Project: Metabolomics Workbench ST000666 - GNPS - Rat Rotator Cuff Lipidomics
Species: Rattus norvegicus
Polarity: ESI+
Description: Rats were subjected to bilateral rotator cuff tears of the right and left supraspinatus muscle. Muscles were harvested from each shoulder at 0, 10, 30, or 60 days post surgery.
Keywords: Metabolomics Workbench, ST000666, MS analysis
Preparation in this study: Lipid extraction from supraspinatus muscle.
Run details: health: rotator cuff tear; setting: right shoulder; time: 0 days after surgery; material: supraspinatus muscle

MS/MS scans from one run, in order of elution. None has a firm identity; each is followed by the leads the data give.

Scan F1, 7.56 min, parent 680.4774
# DOMINANT (over 30%)
607.3896 [C38H56O4P+ (C4H11N lost)]	663.4515 [C42H64O4P+ (NH3 lost)]
# INTERMEDIATE (5 to 30%)
439.2022 [C26H32O4P+]	495.2648 [C30H40O4P+]	551.3273 [C34H48O4P+]	615.4962	680.4796 [C42H67NO4P+ (precursor)]
# MINOR (up to 5%)
639.4938
ID: [M+NH4]+ of C42H63O4P, probably Tris(2,4-di-tert-butylphenyl)phosphate, CC(C)(C)c1ccc(OP(=O)(Oc2ccc(C(C)(C)C)cc2C(C)(C)C)Oc2ccc(C(C)(C)C)cc2C(C)(C)C)c(C(C)(C)C)c1. (p = 0.73).
Candidates for C42H63O4P [M+NH4]+, with the chance of each: 73% Tris(2,4-di-tert-butylphenyl)phosphate, CC(C)(C)c1ccc(OP(=O)(Oc2ccc(C(C)(C)C)cc2C(C)(C)C)Oc2ccc(C(C)(C)C)cc2C(C)(C)C)c(C(C)(C)C)c1 | 4% tris(3,5-ditert-butylphenyl) phosphate, CC(C)(C)c1cc(OP(=O)(Oc2cc(C(C)(C)C)cc(C(C)(C)C)c2)Oc2cc(C(C)(C)C)cc(C(C)(C)C)c2)cc(C(C)(C)C)c1 | 23% none of these

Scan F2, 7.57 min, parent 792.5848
# DOMINANT (over 30%)
651.5345	792.5859 [C46H83NO7P+ (precursor)]
# INTERMEDIATE (5 to 30%)
387.2888 [C25H39O3+]	406.3076 [C21H45NO4P+]	552.3307	608.3931	664.4567	724.5156 [C45H73O5P+•]
# MINOR (up to 5%)
184.0727 [C5H15NO4P+]	495.2671	496.2701	510.2948	551.3301	607.3917	663.4536
ID: A weak lead: PC O-38:6, C46H82NO7P, [M+H]+. A better scan would help confirm this. (p = 0.66)

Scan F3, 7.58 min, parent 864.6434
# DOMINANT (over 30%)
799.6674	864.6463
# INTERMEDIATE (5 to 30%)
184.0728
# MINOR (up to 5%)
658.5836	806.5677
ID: Ion formula C50H91NO8P+; adduct and structure open. A better scan would help confirm this.

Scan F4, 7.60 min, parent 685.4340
# DOMINANT (over 30%)
495.2660	685.4354 [C42H63NaO4P+ (precursor)]
# INTERMEDIATE (5 to 30%)
327.0779	383.1412 [C22H24O4P+]	439.2031	551.3285	607.3896 [C36H57NaO4P+ (C6H6 lost)]
# MINOR (up to 5%)
663.4500
ID: [M+Na]+ of C42H63O4P; best candidate, uncertain: Tris(2,4-di-tert-butylphenyl)phosphate, CC(C)(C)c1ccc(OP(=O)(Oc2ccc(C(C)(C)C)cc2C(C)(C)C)Oc2ccc(C(C)(C)C)cc2C(C)(C)C)c(C(C)(C)C)c1. (p = 0.62).
Candidates for C42H63O4P [M+Na]+, with the chance of each: 62% Tris(2,4-di-tert-butylphenyl)phosphate, CC(C)(C)c1ccc(OP(=O)(Oc2ccc(C(C)(C)C)cc2C(C)(C)C)Oc2ccc(C(C)(C)C)cc2C(C)(C)C)c(C(C)(C)C)c1 | 5% tris(3,5-ditert-butylphenyl) phosphate, CC(C)(C)c1cc(OP(=O)(Oc2cc(C(C)(C)C)cc(C(C)(C)C)c2)Oc2cc(C(C)(C)C)cc(C(C)(C)C)c2)cc(C(C)(C)C)c1 | 33% none of these

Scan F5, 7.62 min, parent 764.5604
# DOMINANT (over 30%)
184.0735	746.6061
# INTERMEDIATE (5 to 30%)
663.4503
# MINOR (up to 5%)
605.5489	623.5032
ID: Tentative composition C44H79NO7P+. A better scan would help confirm this. Some main peaks are unassigned, so the spectrum may be mixed.

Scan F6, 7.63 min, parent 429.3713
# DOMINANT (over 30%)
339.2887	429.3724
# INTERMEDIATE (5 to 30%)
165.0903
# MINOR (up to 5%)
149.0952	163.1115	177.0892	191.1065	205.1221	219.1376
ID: Tentative composition C29H49O2+.

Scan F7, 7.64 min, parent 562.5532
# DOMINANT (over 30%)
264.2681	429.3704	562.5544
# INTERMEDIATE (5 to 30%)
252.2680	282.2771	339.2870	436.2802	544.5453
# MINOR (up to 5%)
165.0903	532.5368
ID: Tentative composition C37H72NO2+. A better scan would help confirm this.

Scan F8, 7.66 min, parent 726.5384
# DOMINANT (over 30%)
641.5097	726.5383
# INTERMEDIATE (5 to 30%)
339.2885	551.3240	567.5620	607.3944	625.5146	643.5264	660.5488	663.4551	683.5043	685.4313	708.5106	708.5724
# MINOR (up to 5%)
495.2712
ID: Tentative formulas, best first: C39H78NNaO7P+, score 0.30; C41H77NO7P+, score 0.20.

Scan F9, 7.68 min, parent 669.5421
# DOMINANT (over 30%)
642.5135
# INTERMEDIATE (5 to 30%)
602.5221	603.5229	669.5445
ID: Tentative composition C43H73O5+. A better scan would help confirm this. Some main peaks are unassigned, so the spectrum may be mixed.

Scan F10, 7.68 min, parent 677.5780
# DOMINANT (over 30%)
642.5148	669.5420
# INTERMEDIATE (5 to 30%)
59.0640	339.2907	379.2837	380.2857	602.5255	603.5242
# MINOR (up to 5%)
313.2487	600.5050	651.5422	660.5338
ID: Likely inorganic or metal-containing ion. (p = 0.80)

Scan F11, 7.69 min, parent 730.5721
# DOMINANT (over 30%)
339.2888 [C21H39O3+]	392.2915 [C20H43NO4P+]	589.5546 [C39H73O3+]	730.5724 [C41H81NO7P+ (precursor)]
# INTERMEDIATE (5 to 30%)
294.3162 [C20H40N+]	307.3003 [C21H39O+]	462.2980 [C23H45NO6P+]	712.5631 [C41H79NO6P+ (H2O lost)]
# MINOR (up to 5%)
466.3282
ID: A weak lead: PE O-36:2, C41H80NO7P, [M+H]+. (p = 0.55)

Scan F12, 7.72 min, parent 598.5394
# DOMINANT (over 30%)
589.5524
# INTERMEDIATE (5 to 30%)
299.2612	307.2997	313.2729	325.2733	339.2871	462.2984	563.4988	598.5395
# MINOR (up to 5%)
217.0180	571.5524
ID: Ion formula C36H72NO5+; adduct and structure open. Some main peaks are unassigned, so the spectrum may be mixed.

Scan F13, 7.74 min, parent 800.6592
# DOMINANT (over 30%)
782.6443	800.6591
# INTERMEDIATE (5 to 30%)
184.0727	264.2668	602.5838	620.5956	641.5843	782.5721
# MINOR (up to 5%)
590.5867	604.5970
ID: Tentative composition C46H90NO9+. Another ion of the same compound would help confirm this.

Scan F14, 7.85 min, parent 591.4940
# DOMINANT (over 30%)
591.4941 [C35H68NaO5+ (precursor)]
# INTERMEDIATE (5 to 30%)
313.2746 [C19H37O3+]	551.5029
# MINOR (up to 5%)
239.2374	257.2487 [C16H33O2+]	335.2552	586.5353	589.6293
ID: Tentative composition C35H68NaO5+.

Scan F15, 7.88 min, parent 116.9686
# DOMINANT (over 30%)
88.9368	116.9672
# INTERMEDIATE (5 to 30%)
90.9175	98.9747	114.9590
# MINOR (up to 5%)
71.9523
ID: Likely inorganic or metal-containing ion. (p = 0.80)

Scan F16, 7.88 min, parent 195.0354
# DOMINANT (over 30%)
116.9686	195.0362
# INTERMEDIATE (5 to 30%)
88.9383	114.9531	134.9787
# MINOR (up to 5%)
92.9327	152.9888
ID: Likely inorganic or metal-containing ion. (p = 0.80)

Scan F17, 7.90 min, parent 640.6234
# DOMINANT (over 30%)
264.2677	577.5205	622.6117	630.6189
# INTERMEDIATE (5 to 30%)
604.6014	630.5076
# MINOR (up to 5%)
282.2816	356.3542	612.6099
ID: Likely formula C40H81NO4 ([M+H]+, ion C40H82NO4+).

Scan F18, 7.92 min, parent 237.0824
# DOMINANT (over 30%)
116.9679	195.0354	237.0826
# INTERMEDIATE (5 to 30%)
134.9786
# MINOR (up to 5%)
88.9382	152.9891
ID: Reads as calcium adduct ion (CaC8H21O3S+). (p = 0.93)

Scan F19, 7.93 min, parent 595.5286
# DOMINANT (over 30%)
264.2690	313.2740 [C19H37O3+]	339.2896 [C21H39O3+]	576.5704	577.5197 [C37H69O4+ (H2O lost)]	595.5294 [C37H71O5+ (precursor)]
# INTERMEDIATE (5 to 30%)
265.2718	282.2789	577.5703
# MINOR (up to 5%)
239.2365	252.2673	558.5625	559.5640
ID: Tentative composition C37H71O5+.

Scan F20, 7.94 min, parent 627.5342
# DOMINANT (over 30%)
313.2740 [C19H37O3+]	339.2902 [C21H39O3+]	577.5187 [C37H69O4+ (C4H2 lost)]
# INTERMEDIATE (5 to 30%)
239.2375 [C16H31O+]	257.2486 [C16H33O2+]	265.2530 [C18H33O+]	627.5349 [C41H71O4+ (precursor)]
# MINOR (up to 5%)
247.2420	311.2359
ID: Tentative composition C41H71O4+.

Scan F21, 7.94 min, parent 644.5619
# DOMINANT (over 30%)
313.2730 [C19H37O3+]	339.2881 [C21H39O3+]	387.2897 [C25H39O3+]	577.5192 [C37H69O4+ (C4H5N lost)]	627.5320 [C41H71O4+ (NH3 lost)]
# INTERMEDIATE (5 to 30%)
293.2284 [C22H29+]	311.2346	385.2705	609.5250 [C41H69O3+ (H2O + NH3 lost)]
# MINOR (up to 5%)
227.1778	240.2670
ID: Tentative composition C41H74NO4+.

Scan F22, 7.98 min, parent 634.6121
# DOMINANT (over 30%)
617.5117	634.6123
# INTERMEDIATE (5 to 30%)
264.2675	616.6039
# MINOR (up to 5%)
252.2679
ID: Tentative composition C41H80NO3+.
